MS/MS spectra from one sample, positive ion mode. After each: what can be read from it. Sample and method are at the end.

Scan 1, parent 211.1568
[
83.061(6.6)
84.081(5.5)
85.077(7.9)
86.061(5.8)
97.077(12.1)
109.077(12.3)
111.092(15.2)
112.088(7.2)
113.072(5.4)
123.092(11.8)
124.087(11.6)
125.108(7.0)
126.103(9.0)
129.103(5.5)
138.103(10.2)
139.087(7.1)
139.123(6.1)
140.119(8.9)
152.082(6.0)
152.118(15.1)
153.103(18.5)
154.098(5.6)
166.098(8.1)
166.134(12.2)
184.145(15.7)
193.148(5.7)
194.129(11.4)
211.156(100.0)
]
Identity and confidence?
Precursor loses H2O to 193.148. Low-mass fragments fit 166.098 C8H12N3O+, 154.098 C7H12N3O+, 153.103 C8H13N2O+, 140.119 C7H14N3+, 139.087 C7H11N2O+, 138.103 C7H12N3+, 129.103 C6H13N2O+, 126.103 C6H12N3+, 125.108 C7H13N2+, 124.087 C6H10N3+, 123.092 C7H11N2+, 113.072 C5H9N2O+, 112.088 C5H10N3+, 111.092 C6H11N2+, 109.077 C6H9N2+, 97.077 C5H9N2+, 86.061 C4H8NO+, 85.077 C4H9N2+, 84.081 C5H10N+, 83.061 C4H7N2+. Retention time: 0.4 min.

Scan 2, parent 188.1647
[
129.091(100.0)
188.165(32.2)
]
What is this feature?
Ion C10H22NO2+, likely [M]+ of C10H22NO2; structure open. Class: Organonitrogen compounds. Retention time: 0.7 min.
Chance of each structure for C10H22NO2 [M]+: trimethyl-[2-(3-methylbutanoyloxy)ethyl]azanium, CC(C)CC(=O)OCC[N+](C)(C)C: 36%; trimethyl(2-pentanoyloxyethyl)azanium, CCCCC(=O)OCC[N+](C)(C)C: 5%; none of these: 59%
Fragment ions: 188.165 C10H22NO2+ precursor; 129.091 C7H13O2+ loss of C3H9N

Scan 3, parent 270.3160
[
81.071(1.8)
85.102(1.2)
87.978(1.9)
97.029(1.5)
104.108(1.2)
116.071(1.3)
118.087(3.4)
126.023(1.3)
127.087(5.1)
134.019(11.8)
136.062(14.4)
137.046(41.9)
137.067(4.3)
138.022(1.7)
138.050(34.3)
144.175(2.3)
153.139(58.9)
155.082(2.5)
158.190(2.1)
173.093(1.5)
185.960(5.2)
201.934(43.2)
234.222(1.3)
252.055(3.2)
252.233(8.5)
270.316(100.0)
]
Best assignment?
Best ion formula, uncertain: C18H40N+. Much of the strong signal is not assigned to this ion. Retention time: 0.7 min.

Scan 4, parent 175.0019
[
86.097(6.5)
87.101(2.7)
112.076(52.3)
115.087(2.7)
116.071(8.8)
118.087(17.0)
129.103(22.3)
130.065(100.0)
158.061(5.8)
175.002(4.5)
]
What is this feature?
Unassigned. Retention time: 0.7 min.

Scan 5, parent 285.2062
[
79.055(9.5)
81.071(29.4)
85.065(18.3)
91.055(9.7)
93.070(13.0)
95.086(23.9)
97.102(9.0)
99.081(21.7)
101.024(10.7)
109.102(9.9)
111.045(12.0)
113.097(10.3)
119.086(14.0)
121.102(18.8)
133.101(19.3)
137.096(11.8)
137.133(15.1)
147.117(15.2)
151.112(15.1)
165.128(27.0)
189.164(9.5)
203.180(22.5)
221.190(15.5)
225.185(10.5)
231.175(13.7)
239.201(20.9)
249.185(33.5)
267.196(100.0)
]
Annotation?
The ion is C16H29O4+. Retention time: 0.8 min.
Fragment ions: 231.175 C16H23O+ loss of 3 H2O; 203.180 C15H23+ loss of CH6O4; 189.164 C14H21+ loss of C2H8O4; 165.128 C11H17O+; 151.112 C10H15O+; 147.117 C11H15+; 137.133 C10H17+; 137.096 C9H13O+; 133.101 C10H13+; 121.102 C9H13+; 119.086 C9H11+; 113.097 C7H13O+; 111.045 C6H7O2+; 109.102 C8H13+; 101.024 C4H5O3+; 99.081 C6H11O+; 97.102 C7H13+; 95.086 C7H11+; 93.070 C7H9+; 91.055 C7H7+; 85.065 C5H9O+; 81.071 C6H9+; 79.055 C6H7+

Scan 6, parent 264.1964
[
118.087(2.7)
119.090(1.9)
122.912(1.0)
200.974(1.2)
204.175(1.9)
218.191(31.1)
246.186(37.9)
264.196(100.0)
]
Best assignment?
Tentatively 2-(heptylamino)-3-phenylpropanoic acid, CCCCCCCNC(Cc1ccccc1)C(=O)O or a related isomer (C16H25NO2, [M+H]+). Retention time: 0.8 min.
Chance of each structure for C16H25NO2 [M+H]+: 2-(heptylamino)-3-phenylpropanoic acid, CCCCCCCNC(Cc1ccccc1)C(=O)O: 12%; CCCCCC(C)NC(Cc1ccccc1)C(=O)O: 5%; none of these: 83%
Fragment ions: 264.196 C16H26NO2+ precursor; 246.186 C16H24NO+ loss of H2O; 218.191 C15H24N+ loss of CH2O2; 118.087 C5H12NO2+

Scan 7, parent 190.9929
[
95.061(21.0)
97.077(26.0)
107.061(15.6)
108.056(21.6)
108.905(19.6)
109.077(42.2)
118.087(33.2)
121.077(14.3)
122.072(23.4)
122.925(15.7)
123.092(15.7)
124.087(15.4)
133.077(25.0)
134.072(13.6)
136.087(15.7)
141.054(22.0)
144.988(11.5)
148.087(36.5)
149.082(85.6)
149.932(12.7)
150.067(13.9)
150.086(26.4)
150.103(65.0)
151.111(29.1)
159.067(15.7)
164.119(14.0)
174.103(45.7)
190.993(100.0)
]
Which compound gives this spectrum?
Precursor loses CH2O2 to 144.988. Retention time: 1.0 min.

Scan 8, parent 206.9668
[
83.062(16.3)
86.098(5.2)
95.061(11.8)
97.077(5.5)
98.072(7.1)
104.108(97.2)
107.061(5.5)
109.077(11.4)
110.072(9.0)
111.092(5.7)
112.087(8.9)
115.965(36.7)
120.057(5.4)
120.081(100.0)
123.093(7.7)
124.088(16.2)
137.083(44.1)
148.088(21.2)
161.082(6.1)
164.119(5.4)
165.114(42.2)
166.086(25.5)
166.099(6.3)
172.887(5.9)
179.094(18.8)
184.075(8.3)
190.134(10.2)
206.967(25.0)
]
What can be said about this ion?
No confident match or formula. Retention time: 1.0 min.

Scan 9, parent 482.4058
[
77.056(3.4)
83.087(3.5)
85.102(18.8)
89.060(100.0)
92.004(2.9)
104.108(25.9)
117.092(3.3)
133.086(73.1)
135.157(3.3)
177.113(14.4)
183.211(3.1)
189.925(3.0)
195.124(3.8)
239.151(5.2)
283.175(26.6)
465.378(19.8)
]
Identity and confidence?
Best ion formula, uncertain: C25H56NO7+. Retention time: 1.1 min.
Fragment ions: 239.151 C10H23O6+; 85.102 C6H13+

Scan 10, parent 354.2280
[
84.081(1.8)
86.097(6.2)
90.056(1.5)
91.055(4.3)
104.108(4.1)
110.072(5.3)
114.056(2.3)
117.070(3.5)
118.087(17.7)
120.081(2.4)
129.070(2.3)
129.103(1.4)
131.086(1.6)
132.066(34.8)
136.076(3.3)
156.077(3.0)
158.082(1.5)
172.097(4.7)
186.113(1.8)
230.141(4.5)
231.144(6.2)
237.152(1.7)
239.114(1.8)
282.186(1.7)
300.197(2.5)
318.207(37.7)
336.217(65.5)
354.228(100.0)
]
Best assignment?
Ion C19H32NO5+, likely [M+H]+ of C19H31NO5; structure open. Retention time: 1.1 min.

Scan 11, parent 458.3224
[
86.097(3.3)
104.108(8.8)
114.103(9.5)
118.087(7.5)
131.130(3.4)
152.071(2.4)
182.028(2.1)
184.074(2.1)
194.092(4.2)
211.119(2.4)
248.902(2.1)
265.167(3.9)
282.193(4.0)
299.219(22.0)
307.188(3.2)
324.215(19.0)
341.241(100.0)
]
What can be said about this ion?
Low-mass fragments fit 118.087 C5H12NO2+, 114.103 C5H12N3+, 104.108 C5H14NO+. Retention time: 1.1 min.

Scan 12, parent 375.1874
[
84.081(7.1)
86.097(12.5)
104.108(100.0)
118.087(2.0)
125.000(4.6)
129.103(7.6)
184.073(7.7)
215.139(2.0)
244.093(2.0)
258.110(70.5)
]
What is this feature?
Low-mass fragments fit 129.103 C6H13N2O+, 104.108 C5H14NO+, 86.097 C5H12N+, 84.081 C5H10N+. Retention time: 1.1 min.

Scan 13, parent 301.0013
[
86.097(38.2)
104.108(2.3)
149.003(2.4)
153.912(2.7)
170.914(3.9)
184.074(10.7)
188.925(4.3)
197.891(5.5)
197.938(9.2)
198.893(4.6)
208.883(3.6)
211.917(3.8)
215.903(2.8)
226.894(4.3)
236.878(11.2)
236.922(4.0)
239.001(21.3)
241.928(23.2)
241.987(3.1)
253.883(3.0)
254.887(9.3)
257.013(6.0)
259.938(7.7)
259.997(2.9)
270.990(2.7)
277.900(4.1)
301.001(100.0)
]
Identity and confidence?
Likely inorganic or metal-containing ion. Retention time: 1.3 min.

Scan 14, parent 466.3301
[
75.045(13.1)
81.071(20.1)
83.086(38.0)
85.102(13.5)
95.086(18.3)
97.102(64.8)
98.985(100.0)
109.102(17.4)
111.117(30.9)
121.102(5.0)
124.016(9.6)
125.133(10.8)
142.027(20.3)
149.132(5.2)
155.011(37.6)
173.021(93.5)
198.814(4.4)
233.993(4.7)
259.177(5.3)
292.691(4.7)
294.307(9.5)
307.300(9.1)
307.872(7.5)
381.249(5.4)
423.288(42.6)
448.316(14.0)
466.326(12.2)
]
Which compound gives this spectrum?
Ion C23H49NO6P+, likely [M+H]+ of C23H48NO6P; structure open. Class: Glycerophospholipids. Retention time: 6.0 min.
Fragment ions: 466.326 C23H49NO6P+ precursor; 423.288 C21H44O6P+ loss of C2H5N; 173.021 C3H10O6P+; 155.011 C3H8O5P+; 149.132 C11H17+; 142.027 C2H9NO4P+; 125.133 C9H17+; 124.016 C2H7NO3P+; 121.102 C9H13+; 111.117 C8H15+; 109.102 C8H13+; 98.985 H4O4P+; 97.102 C7H13+; 95.086 C7H11+; 85.102 C6H13+; 83.086 C6H11+; 81.071 C6H9+; 75.045 C3H7O2+

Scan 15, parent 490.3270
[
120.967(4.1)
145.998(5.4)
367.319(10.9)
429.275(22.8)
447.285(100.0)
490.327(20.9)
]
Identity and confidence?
The ion is C23H50NNaO6P+. Retention time: 6.7 min.

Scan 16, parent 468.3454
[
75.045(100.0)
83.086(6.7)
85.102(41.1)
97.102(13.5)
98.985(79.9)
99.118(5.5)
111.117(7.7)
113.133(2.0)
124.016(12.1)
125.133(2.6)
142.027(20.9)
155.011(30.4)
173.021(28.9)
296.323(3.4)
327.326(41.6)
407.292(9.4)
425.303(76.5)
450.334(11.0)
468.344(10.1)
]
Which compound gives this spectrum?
A weak lead: LPE O-18:0, C23H50NO6P, [M+H]+. Retention time: 6.7 min.
Fragment ions: 468.344 C23H51NO6P+ precursor; 173.021 C3H10O6P+; 155.011 C3H8O5P+; 142.027 C2H9NO4P+; 124.016 C2H7NO3P+; 111.117 C8H15+; 99.118 C7H15+; 98.985 H4O4P+; 97.102 C7H13+; 85.102 C6H13+; 83.086 C6H11+; 75.045 C3H7O2+

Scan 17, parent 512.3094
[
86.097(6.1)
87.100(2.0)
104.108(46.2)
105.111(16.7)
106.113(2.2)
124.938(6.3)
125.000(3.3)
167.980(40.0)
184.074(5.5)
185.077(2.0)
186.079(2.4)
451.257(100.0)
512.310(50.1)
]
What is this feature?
Low-mass fragments fit 104.108 C5H14NO+, 86.097 C5H12N+. Retention time: 6.8 min.

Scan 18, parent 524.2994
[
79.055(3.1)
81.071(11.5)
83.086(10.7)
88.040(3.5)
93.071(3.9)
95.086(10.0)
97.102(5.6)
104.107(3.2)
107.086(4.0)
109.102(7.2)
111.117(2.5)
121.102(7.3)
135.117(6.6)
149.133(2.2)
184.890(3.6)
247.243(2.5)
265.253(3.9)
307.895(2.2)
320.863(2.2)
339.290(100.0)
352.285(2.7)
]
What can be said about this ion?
The ion is C24H47NO9P+. Retention time: 7.4 min.

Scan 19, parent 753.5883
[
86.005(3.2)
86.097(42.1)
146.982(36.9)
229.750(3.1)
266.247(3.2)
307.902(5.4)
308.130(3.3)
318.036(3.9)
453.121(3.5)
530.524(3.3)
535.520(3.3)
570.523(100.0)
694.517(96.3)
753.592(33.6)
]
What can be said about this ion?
The ion is C41H83N2NaO6P+. Class: Sphingolipids. Retention time: 7.5 min.
Fragment ions: 753.592 C41H83N2NaO6P+ precursor; 694.517 C38H74NNaO6P+ loss of C3H9N; 146.982 C2H5NaO4P+; 86.097 C5H12N+

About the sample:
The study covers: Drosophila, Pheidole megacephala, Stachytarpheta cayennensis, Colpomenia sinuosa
Instrument: Q Exactive
Extract: methanol-water (4:1)
Material: insect
Method: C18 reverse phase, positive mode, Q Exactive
Latitude and longitude as deposited: 21.63 N, 158.05 W
Project: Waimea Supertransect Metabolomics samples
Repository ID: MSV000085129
